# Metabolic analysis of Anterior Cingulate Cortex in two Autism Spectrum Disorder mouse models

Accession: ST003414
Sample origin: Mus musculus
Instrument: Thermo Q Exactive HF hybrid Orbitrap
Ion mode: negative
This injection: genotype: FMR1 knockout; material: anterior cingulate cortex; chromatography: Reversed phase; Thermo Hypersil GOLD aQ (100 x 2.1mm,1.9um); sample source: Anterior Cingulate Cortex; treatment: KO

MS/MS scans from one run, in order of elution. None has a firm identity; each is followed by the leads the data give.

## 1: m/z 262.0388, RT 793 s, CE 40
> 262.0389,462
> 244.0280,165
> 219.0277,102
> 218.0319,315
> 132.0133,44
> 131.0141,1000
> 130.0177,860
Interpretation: Reads as metal adduct ion.

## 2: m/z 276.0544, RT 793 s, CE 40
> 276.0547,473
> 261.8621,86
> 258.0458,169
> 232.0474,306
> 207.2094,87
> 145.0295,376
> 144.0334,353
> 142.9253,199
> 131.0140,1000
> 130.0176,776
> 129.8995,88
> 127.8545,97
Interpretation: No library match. Ranked ion formulas (unconfirmed): C13H11ClN3O2- 0.15.

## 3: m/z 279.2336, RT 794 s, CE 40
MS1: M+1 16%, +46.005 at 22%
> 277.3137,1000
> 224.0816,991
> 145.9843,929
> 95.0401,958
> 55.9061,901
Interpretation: Ion formula probably C18H31O2-. Much of the strong signal is not assigned to this ion.

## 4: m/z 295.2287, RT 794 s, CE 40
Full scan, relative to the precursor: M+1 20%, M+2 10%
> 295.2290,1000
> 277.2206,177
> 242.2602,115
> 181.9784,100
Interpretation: Ion C18H31O3-, likely [M-H]- of C18H32O3; structure open.

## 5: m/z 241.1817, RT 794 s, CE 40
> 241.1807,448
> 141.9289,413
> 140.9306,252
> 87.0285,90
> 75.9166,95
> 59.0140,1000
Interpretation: Ion C14H25O3-, likely [M-H]- of C14H26O3; structure open. This scan alone may not settle the call. The spectrum may be mixed.

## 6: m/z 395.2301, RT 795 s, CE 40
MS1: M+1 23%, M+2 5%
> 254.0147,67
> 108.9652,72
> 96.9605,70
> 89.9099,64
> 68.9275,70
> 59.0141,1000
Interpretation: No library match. Ranked ion formulas (unconfirmed): C18H35O9- 0.42.

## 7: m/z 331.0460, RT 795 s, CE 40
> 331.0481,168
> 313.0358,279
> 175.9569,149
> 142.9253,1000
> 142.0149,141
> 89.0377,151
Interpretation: Reads as inorganic or metal-containing ion. This scan alone may not settle the call.

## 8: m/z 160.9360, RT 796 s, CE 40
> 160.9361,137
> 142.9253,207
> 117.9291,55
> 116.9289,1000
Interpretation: Reads as inorganic or metal-containing ion.

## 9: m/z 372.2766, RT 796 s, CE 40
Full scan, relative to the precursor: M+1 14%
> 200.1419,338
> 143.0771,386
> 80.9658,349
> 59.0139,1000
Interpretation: Ion formula probably C20H38NO5-.

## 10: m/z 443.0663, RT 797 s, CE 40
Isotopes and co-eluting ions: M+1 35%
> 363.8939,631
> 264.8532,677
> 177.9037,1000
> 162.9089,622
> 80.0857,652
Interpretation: Reads as inorganic or metal-containing ion.

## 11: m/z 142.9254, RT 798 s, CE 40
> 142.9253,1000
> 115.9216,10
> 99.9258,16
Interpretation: Ion formula probably C3BrN2-.

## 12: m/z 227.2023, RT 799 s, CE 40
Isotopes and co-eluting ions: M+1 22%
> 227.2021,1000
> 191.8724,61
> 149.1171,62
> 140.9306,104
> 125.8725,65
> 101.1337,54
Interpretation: Composition C14H27O2-; not identified further.

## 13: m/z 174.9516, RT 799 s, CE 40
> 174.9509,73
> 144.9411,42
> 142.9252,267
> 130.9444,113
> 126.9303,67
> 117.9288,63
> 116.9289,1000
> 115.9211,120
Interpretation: Reads as inorganic or metal-containing ion.

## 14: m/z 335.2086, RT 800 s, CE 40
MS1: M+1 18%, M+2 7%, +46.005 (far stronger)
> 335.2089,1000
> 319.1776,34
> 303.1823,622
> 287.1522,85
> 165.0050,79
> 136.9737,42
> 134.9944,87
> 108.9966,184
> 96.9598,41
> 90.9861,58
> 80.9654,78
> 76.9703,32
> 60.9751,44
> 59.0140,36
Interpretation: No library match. Ranked ion formulas (unconfirmed): C16H31O7- 0.83. If right, neutral C16H32O7, [M-H]-. Neutral losses: CH4O to 303.1823.

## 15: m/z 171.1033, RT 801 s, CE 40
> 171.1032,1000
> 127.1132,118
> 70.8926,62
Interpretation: Composition C9H15O3-; not identified further. This scan alone may not settle the call. The spectrum may be mixed.

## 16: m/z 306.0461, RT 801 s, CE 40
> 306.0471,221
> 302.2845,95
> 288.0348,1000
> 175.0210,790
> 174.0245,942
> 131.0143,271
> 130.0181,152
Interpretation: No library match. Ranked ion formulas (unconfirmed): C14H10ClFN3O2- 0.18. Neutral losses: H2O to 288.0348.

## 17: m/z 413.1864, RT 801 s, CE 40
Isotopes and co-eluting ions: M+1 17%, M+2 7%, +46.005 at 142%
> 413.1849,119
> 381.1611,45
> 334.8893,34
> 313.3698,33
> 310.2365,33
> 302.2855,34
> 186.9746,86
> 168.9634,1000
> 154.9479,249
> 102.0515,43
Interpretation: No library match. Ranked ion formulas (unconfirmed): C17H33O9S- 0.19.

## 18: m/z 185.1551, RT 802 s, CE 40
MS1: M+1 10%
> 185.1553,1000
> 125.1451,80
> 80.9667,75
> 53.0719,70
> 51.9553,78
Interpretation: Composition C11H21O2-; not identified further.

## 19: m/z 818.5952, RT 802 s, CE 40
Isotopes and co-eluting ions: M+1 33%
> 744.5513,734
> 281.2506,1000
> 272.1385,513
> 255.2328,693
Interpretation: Composition C44H85NO10P-; not identified further.

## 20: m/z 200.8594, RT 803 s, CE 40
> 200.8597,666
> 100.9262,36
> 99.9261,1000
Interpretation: Reads as inorganic or metal-containing ion. This scan alone may not settle the call.

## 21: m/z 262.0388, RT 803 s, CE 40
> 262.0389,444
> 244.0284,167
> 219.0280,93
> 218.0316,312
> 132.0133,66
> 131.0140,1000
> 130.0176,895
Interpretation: Reads as metal adduct ion.

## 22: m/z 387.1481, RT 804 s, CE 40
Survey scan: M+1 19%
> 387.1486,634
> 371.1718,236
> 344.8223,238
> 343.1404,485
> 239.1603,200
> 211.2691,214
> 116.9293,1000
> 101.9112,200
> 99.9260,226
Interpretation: Probably not a sample metabolite as such: iron adduct ion, FeC17H31O6-.

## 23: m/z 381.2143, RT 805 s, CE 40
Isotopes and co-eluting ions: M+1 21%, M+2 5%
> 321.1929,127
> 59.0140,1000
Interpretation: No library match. Ranked ion formulas (unconfirmed): C17H33O9- 0.87. Neutral losses: C2H4O2 to 321.1929.

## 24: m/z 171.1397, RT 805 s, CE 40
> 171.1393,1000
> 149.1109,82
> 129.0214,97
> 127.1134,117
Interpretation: Ion formula probably C10H19O2-. The spectrum may be mixed.

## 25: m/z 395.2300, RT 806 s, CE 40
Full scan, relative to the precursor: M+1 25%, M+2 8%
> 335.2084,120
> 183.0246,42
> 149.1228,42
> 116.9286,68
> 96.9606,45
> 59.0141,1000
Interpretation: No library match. Ranked ion formulas (unconfirmed): C18H35O9- 0.75. Neutral losses: C2H4O2 to 335.2084.

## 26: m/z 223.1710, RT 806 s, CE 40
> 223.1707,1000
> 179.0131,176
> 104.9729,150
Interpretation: Ion formula probably C14H23O2-. This scan alone may not settle the call. The spectrum may be mixed.

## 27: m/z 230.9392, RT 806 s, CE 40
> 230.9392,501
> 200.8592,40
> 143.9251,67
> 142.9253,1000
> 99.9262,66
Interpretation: Reads as inorganic or metal-containing ion.

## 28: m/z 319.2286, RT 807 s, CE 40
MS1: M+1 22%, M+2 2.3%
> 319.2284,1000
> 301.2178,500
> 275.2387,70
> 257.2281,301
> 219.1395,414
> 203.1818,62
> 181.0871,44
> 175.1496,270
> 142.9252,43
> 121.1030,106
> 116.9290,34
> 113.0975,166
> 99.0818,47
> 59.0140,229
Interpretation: A weak lead: FA 20:4;O, C20H32O3, [M-H]-.

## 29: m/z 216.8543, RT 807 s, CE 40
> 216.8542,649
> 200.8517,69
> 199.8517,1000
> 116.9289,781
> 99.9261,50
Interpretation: Reads as inorganic or metal-containing ion.
